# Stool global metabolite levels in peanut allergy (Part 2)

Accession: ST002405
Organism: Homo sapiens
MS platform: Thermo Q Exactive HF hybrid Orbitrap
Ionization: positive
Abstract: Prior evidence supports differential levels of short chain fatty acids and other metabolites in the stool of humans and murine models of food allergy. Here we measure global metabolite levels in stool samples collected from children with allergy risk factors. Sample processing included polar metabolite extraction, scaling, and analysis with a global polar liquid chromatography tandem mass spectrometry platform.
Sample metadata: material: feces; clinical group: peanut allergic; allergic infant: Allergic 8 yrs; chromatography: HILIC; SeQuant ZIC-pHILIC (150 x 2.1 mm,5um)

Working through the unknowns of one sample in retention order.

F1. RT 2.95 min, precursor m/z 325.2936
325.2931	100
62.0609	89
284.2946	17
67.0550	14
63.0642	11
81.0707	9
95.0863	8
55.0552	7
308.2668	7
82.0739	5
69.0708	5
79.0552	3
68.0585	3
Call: Tentatively the lipid NAE 18:2 (C20H37NO2, [M+H]+). The selected precursor is its M+1 isotope peak. Estimated probability 0.67.

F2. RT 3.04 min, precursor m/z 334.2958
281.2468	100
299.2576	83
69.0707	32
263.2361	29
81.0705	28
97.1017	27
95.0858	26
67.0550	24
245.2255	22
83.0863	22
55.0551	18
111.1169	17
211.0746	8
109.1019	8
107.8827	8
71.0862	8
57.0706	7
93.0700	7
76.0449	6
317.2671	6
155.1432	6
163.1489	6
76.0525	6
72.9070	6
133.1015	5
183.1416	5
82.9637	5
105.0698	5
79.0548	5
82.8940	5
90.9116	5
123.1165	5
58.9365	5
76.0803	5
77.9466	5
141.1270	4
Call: The ion is C18H40NO4+. Class: Fatty Acyls. Estimated probability 1.00.
Annotated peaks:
  55.0551 C4H7+
  57.0706 C4H9+
  67.0550 C5H7+
  69.0707 C5H9+
  71.0862 C5H11+
  79.0548 C6H7+
  81.0705 C6H9+
  83.0863 C6H11+
  93.0700 C7H9+
  95.0858 C7H11+
  97.1017 C7H13+
  105.0698 C8H9+
  109.1019 C8H13+
  111.1169 C8H15+
  123.1165 C9H15+
  133.1015 C10H13+
  141.1270 C9H17O+ (loss of C9H23NO3)
  155.1432 C10H19O+ (loss of C8H21NO3)
  163.1489 C12H19+ (loss of C6H21NO4)
  299.2576 C18H35O3+ (loss of H2O + NH3)

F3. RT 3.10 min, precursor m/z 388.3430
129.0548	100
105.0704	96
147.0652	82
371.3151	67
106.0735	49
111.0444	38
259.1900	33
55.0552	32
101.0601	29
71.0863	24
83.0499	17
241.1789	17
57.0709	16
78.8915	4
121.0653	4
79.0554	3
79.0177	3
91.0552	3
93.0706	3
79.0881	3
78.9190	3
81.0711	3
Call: [M+NH4]+ of C22H42O4; probably Di(2-ethylhexyl) adipate, CCCCC(CC)COC(=O)CCCCC(=O)OCC(CC)CCCC or a near isomer. Class: Fatty Acyls. Estimated probability 0.78.
Candidates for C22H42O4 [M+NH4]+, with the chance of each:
  0.49 Di(2-ethylhexyl) adipate, CCCCC(CC)COC(=O)CCCCC(=O)OCC(CC)CCCC
  0.16 Dioctyl adipate, CCCCCCCCOC(=O)CCCCC(=O)OCCCCCCCC
  0.35 other
Annotated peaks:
  55.0552 C4H7+
  57.0709 C4H9+
  71.0863 C5H11+
  83.0499 C5H7O+
  101.0601 C5H9O2+
  105.0704 C8H9+
  111.0444 C6H7O2+
  129.0548 C6H9O3+
  147.0652 C6H11O4+
  259.1900 C14H27O4+ (loss of C8H19N)
  371.3151 C22H43O4+ (loss of NH3)

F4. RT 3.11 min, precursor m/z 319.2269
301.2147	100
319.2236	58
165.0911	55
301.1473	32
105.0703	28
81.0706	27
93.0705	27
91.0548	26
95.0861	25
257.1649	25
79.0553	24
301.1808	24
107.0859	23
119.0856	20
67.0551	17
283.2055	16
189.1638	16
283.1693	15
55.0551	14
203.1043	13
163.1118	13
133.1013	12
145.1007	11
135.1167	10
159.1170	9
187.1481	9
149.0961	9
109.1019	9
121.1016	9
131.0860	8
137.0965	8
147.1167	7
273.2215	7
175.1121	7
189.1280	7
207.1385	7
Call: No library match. No formula scored well. Neutral losses: 2 H2O to 283.2055. Small ions: 163.1118 C11H15O+, 159.1170 C12H15+, 149.0961 C10H13O+, 147.1167 C11H15+, 137.0965 C9H13O+, 135.1167 C10H15+, 133.1013 C10H13+, 131.0860 C10H11+, 121.1016 C9H13+, 119.0856 C9H11+, 109.1019 C8H13+, 107.0859 C8H11+, 105.0703 C8H9+, 95.0861 C7H11+, 93.0705 C7H9+, 91.0548 C7H7+. Commonly read as 91.0548 (benzyl or tropylium), though other structures fit.

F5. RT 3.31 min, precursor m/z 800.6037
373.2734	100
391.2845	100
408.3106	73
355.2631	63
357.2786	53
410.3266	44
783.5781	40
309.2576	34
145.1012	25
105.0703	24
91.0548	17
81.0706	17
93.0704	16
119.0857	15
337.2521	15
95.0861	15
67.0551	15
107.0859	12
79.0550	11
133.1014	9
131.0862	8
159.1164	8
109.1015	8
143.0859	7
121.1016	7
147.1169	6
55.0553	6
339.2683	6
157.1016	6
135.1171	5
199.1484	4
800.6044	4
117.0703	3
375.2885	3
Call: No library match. No formula scored well. Neutral losses: NH3 to 783.5781. Small ions: 157.1016 C12H13+, 147.1169 C11H15+, 145.1012 C11H13+, 143.0859 C11H11+, 133.1014 C10H13+, 131.0862 C10H11+, 121.1016 C9H13+, 119.0857 C9H11+, 109.1015 C8H13+, 107.0859 C8H11+, 105.0703 C8H9+, 95.0861 C7H11+, 93.0704 C7H9+, 91.0548 C7H7+, 81.0706 C6H9+. Commonly read as 91.0548 (benzyl or tropylium), though other structures fit.

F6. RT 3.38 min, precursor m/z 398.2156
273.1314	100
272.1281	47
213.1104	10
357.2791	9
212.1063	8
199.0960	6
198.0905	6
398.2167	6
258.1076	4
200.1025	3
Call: The ion is C23H29N2O4+. The selected precursor is its M+1 isotope peak.

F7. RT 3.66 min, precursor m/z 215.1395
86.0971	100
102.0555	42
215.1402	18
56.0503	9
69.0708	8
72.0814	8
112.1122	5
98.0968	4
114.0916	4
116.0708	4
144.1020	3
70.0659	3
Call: Ion C10H19N2O3+, likely [M+H]+ of C10H18N2O3; structure open. Class: Carboxylic acids and derivatives. Estimated probability 0.85.
Annotated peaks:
  56.0503 C3H6N+ (loss of C7H13NO3)
  69.0708 C5H9+ (loss of C5H10N2O3)
  72.0814 C4H10N+ (loss of C6H9NO3)
  86.0971 C5H12N+ (loss of C5H7NO3)
  98.0968 C6H12N+ (loss of C4H7NO3)
  102.0555 C4H8NO2+ (loss of C6H11NO)
  112.1122 C7H14N+ (loss of C3H5NO3)
  114.0916 C6H12NO+ (loss of C4H7NO2)
  215.1402 precursor

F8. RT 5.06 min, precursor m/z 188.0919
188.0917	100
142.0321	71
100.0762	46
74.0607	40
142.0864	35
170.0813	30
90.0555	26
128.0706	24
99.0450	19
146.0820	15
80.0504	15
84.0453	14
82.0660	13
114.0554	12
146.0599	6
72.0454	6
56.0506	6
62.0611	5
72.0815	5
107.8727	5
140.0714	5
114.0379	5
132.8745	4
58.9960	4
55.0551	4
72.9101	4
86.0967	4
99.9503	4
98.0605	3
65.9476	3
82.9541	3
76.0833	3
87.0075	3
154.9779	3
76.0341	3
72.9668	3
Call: The ion is C8H14NO4+. Class: Carboxylic acids and derivatives. Estimated probability 1.00.
Annotated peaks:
  55.0551 C4H7+ (loss of C4H7NO4)
  62.0611 C2H8NO+ (loss of C6H6O3)
  72.0454 C3H6NO+ (loss of C5H8O3)
  72.0815 C4H10N+ (loss of C4H4O4)
  74.0607 C3H8NO+ (loss of C5H6O3)
  80.0504 C5H6N+ (loss of C3H8O4)
  82.0660 C5H8N+ (loss of C3H6O4)
  84.0453 C4H6NO+ (loss of C4H8O3)
  86.0967 C5H12N+ (loss of C3H2O4)
  87.0075 C3H3O3+ (loss of C5H11NO)
  90.0555 C3H8NO2+ (loss of C5H6O2)
  98.0605 C5H8NO+ (loss of C3H6O3)
  99.0450 C5H7O2+ (loss of C3H7NO2)
  100.0762 C5H10NO+ (loss of C3H4O3)
  114.0554 C5H8NO2+ (loss of C3H6O2)
  128.0706 C6H10NO2+ (loss of C2H4O2)
  140.0714 C7H10NO2+ (loss of CH4O2)
  142.0864 C7H12NO2+ (loss of CH2O2)
  146.0820 C6H12NO3+ (loss of C2H2O)
  170.0813 C8H12NO3+ (loss of H2O)
  188.0917 precursor
